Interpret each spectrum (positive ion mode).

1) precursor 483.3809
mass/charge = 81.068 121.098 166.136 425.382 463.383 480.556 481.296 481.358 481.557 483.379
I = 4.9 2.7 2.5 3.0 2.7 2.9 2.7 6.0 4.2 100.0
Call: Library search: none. No confident formula. Eluted at 505 s.

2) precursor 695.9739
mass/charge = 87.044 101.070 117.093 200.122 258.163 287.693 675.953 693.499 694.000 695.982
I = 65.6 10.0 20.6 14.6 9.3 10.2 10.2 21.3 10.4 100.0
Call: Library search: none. No confident formula. Small ions: 101.070 C4H9N2O+, 87.044 C4H7O2+. Eluted at 506 s.

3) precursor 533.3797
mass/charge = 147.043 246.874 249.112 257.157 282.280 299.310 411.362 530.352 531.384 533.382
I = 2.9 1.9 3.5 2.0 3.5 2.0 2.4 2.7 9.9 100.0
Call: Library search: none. No confident formula. Eluted at 508 s.

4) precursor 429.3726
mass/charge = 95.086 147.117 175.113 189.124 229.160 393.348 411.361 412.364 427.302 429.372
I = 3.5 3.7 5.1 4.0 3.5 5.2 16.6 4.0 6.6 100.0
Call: The ion is C29H49O2+. Eluted at 509 s.

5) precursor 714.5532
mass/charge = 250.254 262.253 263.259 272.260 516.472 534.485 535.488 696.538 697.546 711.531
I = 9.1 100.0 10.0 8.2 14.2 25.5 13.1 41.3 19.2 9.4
ann = [C17H32N+] [C18H32N+] - [C16H34NO2+] - [C34H64NO3+] [C38H63O+] [C40H74NO8+ loss of H2O] [C40H75NO8+•] -
Call: Tentatively the lipid HexCer 34:2;O3 (C40H75NO9, [M+H]+). Estimated probability 0.56. Eluted at 510 s.

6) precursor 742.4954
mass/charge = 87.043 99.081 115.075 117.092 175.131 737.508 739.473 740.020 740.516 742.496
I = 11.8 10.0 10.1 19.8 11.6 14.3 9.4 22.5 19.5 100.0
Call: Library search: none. No confident formula. Small ions: 117.092 C6H13O2+, 99.081 C6H11O+. Eluted at 511 s.

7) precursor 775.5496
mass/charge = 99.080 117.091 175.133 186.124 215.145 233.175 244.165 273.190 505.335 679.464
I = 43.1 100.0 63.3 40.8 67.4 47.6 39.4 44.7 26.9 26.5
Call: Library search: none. No confident formula. Eluted at 513 s.

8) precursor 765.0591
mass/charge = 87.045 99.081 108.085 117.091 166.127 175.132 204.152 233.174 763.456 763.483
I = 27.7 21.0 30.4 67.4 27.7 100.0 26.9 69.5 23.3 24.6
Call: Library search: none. No confident formula. Small ions: 117.091 C6H13O2+, 99.081 C6H11O+, 87.045 C4H7O2+. Eluted at 513 s.

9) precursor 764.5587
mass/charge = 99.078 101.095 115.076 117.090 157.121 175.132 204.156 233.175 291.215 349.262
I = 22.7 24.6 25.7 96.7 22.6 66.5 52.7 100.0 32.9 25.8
ann = - [C6H13O+] [C6H11O2+] [C6H13O2+] [C9H17O2+] [C9H19O3+] - [C12H25O4+] - [C21H35NO3+•]
Call: Tentatively the lipid PC 36:4 (C44H80NO8P, [M+H-H2O]+). A better scan would help confirm this. Estimated probability 0.68. Eluted at 513 s.

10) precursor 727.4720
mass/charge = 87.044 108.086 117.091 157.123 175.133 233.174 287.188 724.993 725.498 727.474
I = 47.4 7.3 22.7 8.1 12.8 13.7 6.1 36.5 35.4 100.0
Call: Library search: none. No confident formula. Small ions: 117.091 C6H13O2+, 87.044 C4H7O2+. Eluted at 514 s.

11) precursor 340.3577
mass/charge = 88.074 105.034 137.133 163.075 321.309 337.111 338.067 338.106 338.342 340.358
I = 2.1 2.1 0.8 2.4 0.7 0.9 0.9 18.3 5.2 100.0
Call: Ion formula probably C22H46NO+. Eluted at 514 s.

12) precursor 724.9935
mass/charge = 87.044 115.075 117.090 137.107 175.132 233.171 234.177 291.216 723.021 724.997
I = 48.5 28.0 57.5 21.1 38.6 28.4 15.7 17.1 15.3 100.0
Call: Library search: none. No confident formula. Small ions: 137.107 C8H13N2+, 87.044 C4H7O2+. Eluted at 517 s.

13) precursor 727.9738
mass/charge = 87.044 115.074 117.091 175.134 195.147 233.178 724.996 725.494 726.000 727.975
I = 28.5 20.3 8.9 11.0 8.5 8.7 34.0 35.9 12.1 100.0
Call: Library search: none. No confident formula. Small ions: 87.044 C4H7O2+. Eluted at 517 s.

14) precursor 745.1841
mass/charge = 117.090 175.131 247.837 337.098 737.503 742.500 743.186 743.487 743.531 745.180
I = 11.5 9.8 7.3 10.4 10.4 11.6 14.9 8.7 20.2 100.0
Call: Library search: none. No confident formula. Eluted at 517 s.

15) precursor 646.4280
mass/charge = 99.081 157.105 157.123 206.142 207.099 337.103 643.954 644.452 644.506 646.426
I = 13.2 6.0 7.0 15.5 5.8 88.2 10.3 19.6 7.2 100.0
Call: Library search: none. No confident formula. Small ions: 157.123 C9H17O2+, 99.081 C6H11O+. Eluted at 517 s.

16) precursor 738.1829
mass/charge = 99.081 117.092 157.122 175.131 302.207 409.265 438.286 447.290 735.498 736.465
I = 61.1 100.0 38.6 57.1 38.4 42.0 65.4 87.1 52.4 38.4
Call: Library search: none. No confident formula. Small ions: 117.092 C6H13O2+, 99.081 C6H11O+. Eluted at 517 s.

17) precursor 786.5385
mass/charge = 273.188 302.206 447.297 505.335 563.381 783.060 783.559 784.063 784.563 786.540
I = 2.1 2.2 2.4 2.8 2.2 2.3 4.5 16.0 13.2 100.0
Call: Ion formula probably C46H77NO7P+. A better scan would help confirm this. Eluted at 518 s.

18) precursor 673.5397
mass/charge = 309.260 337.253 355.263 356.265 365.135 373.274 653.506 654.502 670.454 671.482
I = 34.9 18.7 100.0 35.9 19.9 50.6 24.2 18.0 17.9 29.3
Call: The ion is C42H73O6+. A better scan would help confirm this. Eluted at 518 s.

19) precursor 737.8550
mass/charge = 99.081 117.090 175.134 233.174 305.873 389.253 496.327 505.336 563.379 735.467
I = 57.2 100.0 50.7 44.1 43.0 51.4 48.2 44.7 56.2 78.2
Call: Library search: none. No confident formula. Small ions: 99.081 C6H11O+. Eluted at 518 s.

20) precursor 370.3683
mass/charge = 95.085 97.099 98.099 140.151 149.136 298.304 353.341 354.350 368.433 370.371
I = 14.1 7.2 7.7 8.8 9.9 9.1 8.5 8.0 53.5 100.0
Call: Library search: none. No confident formula. Precursor loses NH3 to 353.341. Small ions: 95.085 C7H11+. Eluted at 519 s.

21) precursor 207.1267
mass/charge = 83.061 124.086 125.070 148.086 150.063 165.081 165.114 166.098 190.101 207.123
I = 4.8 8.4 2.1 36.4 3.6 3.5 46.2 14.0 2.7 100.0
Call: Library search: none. No confident formula. Eluted at 519 s.

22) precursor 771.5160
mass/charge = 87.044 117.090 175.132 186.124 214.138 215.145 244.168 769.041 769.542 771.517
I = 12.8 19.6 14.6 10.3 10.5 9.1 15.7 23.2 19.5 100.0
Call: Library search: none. No confident formula. Small ions: 87.044 C4H7O2+. Eluted at 519 s.

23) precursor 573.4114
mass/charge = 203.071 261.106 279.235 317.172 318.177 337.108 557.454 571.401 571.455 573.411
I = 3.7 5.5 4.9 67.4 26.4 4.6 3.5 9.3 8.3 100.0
ann = [C12H11O3+] - - [C17H26NaO4+] - - - - - [C33H58NaO6+ (precursor)]
Call: Ion formula probably C33H58NaO6+. Estimated probability 0.83. Eluted at 520 s.

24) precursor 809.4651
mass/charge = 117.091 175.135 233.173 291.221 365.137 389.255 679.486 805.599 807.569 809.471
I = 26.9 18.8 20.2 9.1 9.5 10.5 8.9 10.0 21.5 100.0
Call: Ion formula probably C43H69O14+. A better scan would help confirm this. Eluted at 521 s.

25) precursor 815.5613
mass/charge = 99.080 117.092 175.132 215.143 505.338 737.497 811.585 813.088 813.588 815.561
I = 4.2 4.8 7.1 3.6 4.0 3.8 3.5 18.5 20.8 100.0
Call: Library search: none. No confident formula. Small ions: 117.092 C6H13O2+. Eluted at 521 s.

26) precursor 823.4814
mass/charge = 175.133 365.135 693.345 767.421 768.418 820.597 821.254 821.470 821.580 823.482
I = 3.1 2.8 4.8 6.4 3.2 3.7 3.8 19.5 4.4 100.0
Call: Ion formula probably C42H72NaO14+. A better scan would help confirm this. Eluted at 522 s.

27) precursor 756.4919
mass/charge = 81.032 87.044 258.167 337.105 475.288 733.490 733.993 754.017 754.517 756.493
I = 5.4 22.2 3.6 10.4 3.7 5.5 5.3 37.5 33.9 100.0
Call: Ion formula probably C40H70NO12+. A better scan would help confirm this. Eluted at 523 s.

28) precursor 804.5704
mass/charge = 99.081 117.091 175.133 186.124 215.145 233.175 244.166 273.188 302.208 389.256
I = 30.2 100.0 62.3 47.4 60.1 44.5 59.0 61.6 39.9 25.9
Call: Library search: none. No confident formula. Small ions: 99.081 C6H11O+. Eluted at 524 s.

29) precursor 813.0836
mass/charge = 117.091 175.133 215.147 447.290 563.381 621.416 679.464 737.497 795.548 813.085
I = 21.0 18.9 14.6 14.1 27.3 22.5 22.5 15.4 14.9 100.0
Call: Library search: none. No confident formula. Small ions: 117.091 C6H13O2+. Eluted at 524 s.

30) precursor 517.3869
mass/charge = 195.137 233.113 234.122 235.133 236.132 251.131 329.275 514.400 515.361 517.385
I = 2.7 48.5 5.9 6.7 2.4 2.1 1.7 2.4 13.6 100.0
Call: Ion formula probably C30H54NaO5+. Another ion of the same compound would help confirm this. Eluted at 525 s.

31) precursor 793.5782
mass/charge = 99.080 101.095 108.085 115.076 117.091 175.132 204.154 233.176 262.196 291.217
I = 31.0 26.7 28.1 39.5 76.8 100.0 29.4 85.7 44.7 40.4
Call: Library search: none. No confident formula. Small ions: 115.076 C6H11O2+. Eluted at 527 s.

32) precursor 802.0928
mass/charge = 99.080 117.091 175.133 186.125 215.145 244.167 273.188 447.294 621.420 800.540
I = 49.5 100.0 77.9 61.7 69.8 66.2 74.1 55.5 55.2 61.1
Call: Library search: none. No confident formula. Eluted at 528 s.

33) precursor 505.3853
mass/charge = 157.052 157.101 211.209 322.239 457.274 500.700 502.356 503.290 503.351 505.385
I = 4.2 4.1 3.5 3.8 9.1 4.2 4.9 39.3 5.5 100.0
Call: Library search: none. No confident formula. Small ions: 157.101 C12H13+. Eluted at 528 s.

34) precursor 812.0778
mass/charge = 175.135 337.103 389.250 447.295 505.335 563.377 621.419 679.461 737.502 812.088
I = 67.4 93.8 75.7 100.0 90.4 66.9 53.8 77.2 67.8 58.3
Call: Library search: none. No confident formula. Eluted at 529 s.

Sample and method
Sample origin: Homo sapiens
MS platform: maXis
Material: feces
Study: Danone fermentation study
Accession: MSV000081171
